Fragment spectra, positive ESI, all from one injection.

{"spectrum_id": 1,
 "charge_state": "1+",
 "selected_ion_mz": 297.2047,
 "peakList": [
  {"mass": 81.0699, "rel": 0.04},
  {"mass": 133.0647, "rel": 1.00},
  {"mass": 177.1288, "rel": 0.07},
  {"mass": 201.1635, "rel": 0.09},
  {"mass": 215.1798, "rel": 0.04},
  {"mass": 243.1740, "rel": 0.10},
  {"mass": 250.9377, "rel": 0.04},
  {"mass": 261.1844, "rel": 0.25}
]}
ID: Tentative composition C17H29O4+. A better scan would help confirm this. RT 324 s.
Annotated peaks: 261.1844: C17H25O2+ loss of 2 H2O | 243.1740: C17H23O+ loss of 3 H2O | 215.1798: C16H23+ loss of CH6O4 | 201.1635: C15H21+ loss of C2H8O4 | 133.0647: C9H9O+ loss of C8H20O3 | 81.0699: C6H9+

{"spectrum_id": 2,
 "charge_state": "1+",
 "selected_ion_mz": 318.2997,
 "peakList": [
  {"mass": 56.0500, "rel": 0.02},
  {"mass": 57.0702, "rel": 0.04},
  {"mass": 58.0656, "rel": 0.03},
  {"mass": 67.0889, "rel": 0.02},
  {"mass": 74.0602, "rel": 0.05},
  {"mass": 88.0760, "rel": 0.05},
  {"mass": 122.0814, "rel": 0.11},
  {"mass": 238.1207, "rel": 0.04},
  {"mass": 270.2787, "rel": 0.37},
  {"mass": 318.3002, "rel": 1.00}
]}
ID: [M+H]+ of C18H39NO3; a weak lead is N,N-bis(2-hydroxyethyl)tetradecan-1-amine oxide, CCCCCCCCCCCCCC[N+]([O-])(CCO)CCO or something close to it. Likely class: Organonitrogen compounds. RT 337 s.
Annotated peaks: 318.3002: precursor | 270.2787: C17H36NO+ loss of CH4O2 | 122.0814: C4H12NO3+ loss of C14H28 | 88.0760: C4H10NO+ | 74.0602: C3H8NO+ | 58.0656: C3H8N+ | 57.0702: C4H9+ | 56.0500: C3H6N+
Chance of each structure for C18H39NO3 [M+H]+: N,N-bis(2-hydroxyethyl)tetradecan-1-amine oxide, CCCCCCCCCCCCCC[N+]([O-])(CCO)CCO: 0.67 | something else: 0.33

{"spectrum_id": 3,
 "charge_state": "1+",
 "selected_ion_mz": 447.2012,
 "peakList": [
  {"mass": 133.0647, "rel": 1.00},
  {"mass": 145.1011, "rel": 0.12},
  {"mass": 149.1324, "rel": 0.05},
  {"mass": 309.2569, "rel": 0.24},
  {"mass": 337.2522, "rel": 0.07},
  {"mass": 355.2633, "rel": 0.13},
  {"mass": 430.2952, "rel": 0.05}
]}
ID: Tentative composition C24H31O8+. RT 288 s.
Annotated peaks: 149.1324: C11H17+ | 145.1011: C11H13+ | 133.0647: C9H9O+

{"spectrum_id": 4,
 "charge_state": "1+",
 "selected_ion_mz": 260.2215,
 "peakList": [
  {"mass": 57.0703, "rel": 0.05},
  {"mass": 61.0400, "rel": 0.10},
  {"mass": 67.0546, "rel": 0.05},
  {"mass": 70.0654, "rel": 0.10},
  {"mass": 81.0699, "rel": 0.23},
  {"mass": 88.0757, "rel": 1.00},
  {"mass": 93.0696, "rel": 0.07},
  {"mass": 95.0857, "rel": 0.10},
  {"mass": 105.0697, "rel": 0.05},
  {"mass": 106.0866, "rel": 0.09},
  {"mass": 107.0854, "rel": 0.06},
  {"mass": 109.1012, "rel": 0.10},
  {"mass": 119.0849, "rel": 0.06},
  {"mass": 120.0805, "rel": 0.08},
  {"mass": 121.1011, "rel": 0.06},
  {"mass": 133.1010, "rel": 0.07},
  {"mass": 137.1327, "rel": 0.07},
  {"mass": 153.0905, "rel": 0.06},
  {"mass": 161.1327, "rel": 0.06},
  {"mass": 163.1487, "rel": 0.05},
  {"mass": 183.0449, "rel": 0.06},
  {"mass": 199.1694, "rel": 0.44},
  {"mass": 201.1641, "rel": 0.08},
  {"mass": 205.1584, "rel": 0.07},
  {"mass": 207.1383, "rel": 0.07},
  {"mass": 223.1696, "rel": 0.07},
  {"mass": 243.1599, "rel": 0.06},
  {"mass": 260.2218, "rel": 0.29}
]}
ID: C14H30NO3+; most likely C14H29NO3 as [M+H]+. No structure assigned. Likely class: Fatty Acyls. RT 271 s.
Annotated peaks: 260.2218: precursor | 199.1694: C12H23O2+ loss of C2H7NO | 163.1487: C12H19+ loss of C2H11NO3 | 161.1327: C12H17+ loss of C2H13NO3 | 137.1327: C10H17+ loss of C4H13NO3 | 133.1010: C10H13+ loss of C4H17NO3 | 121.1011: C9H13+ loss of C5H17NO3 | 120.0805: C8H10N+ loss of C6H20O3 | 119.0849: C9H11+ loss of C5H19NO3 | 109.1012: C8H13+ loss of C6H17NO3 | 107.0854: C8H11+ loss of C6H19NO3 | 106.0866: C4H12NO2+ loss of C10H18O | 105.0697: C8H9+ loss of C6H21NO3 | 95.0857: C7H11+ loss of C7H19NO3 | 93.0696: C7H9+ loss of C7H21NO3 | 88.0757: C4H10NO+ loss of C10H20O2 | 81.0699: C6H9+ loss of C8H21NO3 | 70.0654: C4H8N+ loss of C10H22O3 | 67.0546: C5H7+ loss of C9H23NO3 | 57.0703: C4H9+
Chance of each structure for C14H29NO3 [M+H]+: N,N-bis(2-hydroxyethyl)decanamide, CCCCCCCCCC(=O)N(CCO)CCO: 0.37 | 2-(2-hydroxyethylamino)ethyl decanoate, CCCCCCCCCC(=O)OCCNCCO: 0.08 | something else: 0.55

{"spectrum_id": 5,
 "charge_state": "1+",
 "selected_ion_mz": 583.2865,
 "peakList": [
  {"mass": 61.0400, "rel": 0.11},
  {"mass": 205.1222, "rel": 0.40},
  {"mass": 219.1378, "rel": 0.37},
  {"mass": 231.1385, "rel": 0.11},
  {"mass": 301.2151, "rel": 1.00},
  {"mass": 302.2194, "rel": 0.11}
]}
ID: Candidate ion formulas, none certain: C28H43N2O11+ (91% of fragment height). RT 334 s.

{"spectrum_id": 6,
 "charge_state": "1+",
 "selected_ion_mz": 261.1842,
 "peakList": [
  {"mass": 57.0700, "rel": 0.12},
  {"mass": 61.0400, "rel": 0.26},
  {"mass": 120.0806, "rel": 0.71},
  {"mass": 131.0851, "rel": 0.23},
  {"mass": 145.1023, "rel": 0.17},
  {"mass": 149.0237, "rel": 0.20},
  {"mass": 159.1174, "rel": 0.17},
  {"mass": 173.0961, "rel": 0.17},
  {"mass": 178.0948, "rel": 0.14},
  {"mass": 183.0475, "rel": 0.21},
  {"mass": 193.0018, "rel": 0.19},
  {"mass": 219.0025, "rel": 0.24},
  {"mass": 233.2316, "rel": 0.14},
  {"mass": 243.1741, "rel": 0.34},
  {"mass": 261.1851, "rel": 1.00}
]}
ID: Neutral losses: H2O to 243.1741. Low-mass fragments fit 159.1174 C12H15+, 131.0851 C10H11+, 57.0700 C4H9+. RT 323 s.

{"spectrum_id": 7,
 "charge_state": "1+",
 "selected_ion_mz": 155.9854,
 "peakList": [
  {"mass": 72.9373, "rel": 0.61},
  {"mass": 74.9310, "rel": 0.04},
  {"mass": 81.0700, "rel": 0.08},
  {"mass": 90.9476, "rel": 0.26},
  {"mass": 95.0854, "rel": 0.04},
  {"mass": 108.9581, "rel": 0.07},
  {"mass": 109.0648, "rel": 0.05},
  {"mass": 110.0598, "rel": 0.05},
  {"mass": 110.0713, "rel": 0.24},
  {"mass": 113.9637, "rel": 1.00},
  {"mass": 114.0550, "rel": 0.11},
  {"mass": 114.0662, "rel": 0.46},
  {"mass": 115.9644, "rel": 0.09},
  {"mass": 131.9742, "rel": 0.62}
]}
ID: Likely iron adduct ion: FeC3H6N3O+. RT 308 s.

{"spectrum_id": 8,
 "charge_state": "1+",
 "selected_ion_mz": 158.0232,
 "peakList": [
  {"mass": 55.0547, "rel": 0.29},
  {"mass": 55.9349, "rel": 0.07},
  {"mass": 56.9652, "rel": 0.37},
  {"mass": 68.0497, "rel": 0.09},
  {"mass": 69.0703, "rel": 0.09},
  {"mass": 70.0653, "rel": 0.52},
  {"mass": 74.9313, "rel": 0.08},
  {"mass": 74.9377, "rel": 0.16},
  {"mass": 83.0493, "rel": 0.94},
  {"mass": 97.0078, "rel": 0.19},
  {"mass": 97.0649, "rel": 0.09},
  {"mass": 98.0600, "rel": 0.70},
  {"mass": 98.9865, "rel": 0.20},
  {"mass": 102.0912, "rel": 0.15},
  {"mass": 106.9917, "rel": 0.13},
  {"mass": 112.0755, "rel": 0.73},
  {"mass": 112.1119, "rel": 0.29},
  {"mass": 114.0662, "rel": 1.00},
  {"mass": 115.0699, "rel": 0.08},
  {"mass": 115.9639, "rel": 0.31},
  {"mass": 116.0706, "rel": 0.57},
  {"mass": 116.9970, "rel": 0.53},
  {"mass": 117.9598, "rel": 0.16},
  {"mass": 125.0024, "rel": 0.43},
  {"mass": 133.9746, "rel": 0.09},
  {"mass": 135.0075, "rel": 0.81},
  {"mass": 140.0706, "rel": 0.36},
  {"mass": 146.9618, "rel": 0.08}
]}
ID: Low-mass fragments fit 83.0493 C5H7O+. RT 309 s.

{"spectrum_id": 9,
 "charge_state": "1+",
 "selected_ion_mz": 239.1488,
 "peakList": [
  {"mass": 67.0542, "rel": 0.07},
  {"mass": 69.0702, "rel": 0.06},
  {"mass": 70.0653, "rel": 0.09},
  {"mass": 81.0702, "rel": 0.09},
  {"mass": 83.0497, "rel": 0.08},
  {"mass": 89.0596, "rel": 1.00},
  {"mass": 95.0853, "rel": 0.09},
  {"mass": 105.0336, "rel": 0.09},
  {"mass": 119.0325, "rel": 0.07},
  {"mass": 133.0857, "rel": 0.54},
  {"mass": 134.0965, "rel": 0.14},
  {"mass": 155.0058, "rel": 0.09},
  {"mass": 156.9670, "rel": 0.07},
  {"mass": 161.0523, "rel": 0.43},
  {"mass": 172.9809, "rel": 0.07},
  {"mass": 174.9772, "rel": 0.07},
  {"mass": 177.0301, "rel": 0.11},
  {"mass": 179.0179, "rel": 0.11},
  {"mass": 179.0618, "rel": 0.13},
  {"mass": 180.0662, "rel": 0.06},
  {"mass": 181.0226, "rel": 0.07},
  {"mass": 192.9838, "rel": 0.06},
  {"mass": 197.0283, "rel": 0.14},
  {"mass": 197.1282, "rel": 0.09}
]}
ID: [M+H]+ of C10H22O6; best candidate, uncertain: pentaethylene glycol, OCCOCCOCCOCCOCCO. RT 325 s.
Annotated peaks: 133.0857: C6H13O3+ loss of C4H10O3 | 105.0336: C7H5O+ loss of C3H18O5 | 95.0853: C7H11+ loss of C3H12O6 | 89.0596: C4H9O2+ loss of C6H14O4 | 83.0497: C5H7O+ loss of C5H16O5 | 81.0702: C6H9+ loss of C4H14O6 | 69.0702: C5H9+ loss of C5H14O6 | 67.0542: C5H7+ loss of C5H16O6
Chance of each structure for C10H22O6 [M+H]+: pentaethylene glycol, OCCOCCOCCOCCOCCO: 0.52 | something else: 0.48

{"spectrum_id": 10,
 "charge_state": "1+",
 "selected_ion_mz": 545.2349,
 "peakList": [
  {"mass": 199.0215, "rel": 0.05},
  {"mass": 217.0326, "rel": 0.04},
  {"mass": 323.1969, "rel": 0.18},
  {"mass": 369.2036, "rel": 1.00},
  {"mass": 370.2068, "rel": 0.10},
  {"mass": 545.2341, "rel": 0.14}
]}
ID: C27H38NaO10+; most likely C27H38O10 as [M+Na]+. No structure assigned. RT 333 s.
Annotated peaks: 545.2341: precursor | 369.2036: C21H30NaO4+ loss of C6H8O6 | 217.0326: C6H10NaO7+ | 199.0215: C6H8NaO6+

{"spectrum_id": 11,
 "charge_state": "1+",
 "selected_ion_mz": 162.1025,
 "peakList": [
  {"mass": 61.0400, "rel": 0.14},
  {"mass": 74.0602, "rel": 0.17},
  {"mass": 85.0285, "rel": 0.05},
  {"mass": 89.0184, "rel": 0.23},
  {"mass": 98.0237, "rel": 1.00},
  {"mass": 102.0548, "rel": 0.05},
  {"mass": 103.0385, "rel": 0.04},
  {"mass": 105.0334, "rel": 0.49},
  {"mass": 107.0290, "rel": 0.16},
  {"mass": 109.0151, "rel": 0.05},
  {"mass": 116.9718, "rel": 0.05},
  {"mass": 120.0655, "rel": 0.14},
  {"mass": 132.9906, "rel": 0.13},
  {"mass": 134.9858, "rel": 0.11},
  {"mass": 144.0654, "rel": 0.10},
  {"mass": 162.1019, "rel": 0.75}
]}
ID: Tentative composition C9H12N3+. The call may need more than this one scan. Much of the strong signal is not assigned to this ion. RT 462 s.

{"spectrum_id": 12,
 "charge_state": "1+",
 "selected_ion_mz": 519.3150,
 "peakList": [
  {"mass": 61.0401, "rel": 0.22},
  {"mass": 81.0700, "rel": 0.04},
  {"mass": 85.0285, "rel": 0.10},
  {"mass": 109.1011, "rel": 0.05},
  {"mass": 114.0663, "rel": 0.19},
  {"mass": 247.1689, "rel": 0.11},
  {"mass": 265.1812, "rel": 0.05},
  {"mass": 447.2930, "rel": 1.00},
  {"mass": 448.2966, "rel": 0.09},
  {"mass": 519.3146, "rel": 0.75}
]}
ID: Low-mass fragments fit 114.0663 C4H8N3O+, 85.0285 C4H5O2+. RT 276 s.

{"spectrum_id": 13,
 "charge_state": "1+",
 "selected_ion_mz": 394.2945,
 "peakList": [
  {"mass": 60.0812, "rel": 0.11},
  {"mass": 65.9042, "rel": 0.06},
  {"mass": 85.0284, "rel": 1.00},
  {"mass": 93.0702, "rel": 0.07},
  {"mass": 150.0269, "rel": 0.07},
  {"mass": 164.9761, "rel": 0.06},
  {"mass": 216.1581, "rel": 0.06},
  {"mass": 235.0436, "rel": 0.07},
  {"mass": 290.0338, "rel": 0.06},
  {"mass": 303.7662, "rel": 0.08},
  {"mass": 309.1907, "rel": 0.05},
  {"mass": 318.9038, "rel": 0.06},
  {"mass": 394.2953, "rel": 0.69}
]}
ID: Tentative composition C23H40NO4+. Likely class: Fatty Acyls. RT 337 s.
Annotated peaks: 394.2953: precursor | 93.0702: C7H9+ | 85.0284: C4H5O2+ | 60.0812: C3H10N+

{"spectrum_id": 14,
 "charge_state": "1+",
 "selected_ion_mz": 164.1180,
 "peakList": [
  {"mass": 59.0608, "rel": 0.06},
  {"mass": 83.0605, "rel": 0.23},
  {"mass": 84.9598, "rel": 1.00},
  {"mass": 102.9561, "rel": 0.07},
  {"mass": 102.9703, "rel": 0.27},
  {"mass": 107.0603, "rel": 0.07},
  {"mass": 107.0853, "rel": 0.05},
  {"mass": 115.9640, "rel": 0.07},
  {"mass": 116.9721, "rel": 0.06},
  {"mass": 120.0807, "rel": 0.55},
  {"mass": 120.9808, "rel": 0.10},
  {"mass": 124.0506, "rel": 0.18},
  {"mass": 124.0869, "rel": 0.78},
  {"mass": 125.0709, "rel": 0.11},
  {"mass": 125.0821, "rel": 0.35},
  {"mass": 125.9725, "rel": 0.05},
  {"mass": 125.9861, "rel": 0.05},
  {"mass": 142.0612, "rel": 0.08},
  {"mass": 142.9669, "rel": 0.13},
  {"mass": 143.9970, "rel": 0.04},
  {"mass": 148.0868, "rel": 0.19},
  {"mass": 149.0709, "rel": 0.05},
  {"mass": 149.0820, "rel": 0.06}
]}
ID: Tentative composition C9H14N3+. The call may need more than this one scan. Much of the strong signal is not assigned to this ion. RT 475 s.

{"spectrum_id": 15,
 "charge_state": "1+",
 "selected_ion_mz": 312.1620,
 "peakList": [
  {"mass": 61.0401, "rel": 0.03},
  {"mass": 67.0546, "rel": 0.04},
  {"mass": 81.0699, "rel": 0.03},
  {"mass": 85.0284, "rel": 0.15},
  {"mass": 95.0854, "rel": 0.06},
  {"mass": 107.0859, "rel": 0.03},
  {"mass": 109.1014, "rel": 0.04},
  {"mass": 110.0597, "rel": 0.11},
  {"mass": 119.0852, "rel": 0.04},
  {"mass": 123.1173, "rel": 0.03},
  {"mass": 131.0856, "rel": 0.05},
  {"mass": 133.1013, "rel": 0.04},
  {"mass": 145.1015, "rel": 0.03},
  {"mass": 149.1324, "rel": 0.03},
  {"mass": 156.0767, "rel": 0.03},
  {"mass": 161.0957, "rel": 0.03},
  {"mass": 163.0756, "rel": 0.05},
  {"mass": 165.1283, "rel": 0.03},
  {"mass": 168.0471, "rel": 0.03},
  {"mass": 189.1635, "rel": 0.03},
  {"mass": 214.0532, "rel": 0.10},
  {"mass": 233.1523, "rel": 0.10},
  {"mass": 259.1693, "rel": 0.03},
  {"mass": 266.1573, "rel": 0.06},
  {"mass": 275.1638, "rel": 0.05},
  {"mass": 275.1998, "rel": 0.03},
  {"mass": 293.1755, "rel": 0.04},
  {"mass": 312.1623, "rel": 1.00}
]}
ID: Tentative composition C16H26NO3S+. RT 294 s.
Annotated peaks: 312.1623: precursor | 266.1573: C15H24NOS+ loss of CH2O2 | 214.0532: C9H12NO3S+ loss of C7H14 | 189.1635: C14H21+ loss of C2H5NO3S | 168.0471: C8H10NOS+ loss of C8H16O2 | 165.1283: C11H17O+ loss of C5H9NO2S | 163.0756: C10H11O2+ loss of C6H15NOS | 161.0957: C11H13O+ loss of C5H13NO2S | 149.1324: C11H17+ loss of C5H9NO3S | 145.1015: C11H13+ loss of C5H13NO3S | 133.1013: C10H13+ loss of C6H13NO3S | 131.0856: C10H11+ loss of C6H15NO3S | 123.1173: C9H15+ loss of C7H11NO3S | 119.0852: C9H11+ loss of C7H15NO3S | 110.0597: C6H8NO+ | 109.1014: C8H13+ | 107.0859: C8H11+ | 95.0854: C7H11+ | 85.0284: C4H5O2+ | 81.0699: C6H9+ | 67.0546: C5H7+

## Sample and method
Sample origin: Homo sapiens
MS platform: Q Exactive
Method: C18 RP-UHPLC, positive mode, Q Exactive
Material: urine
Study: IIN - Seed Urine Data
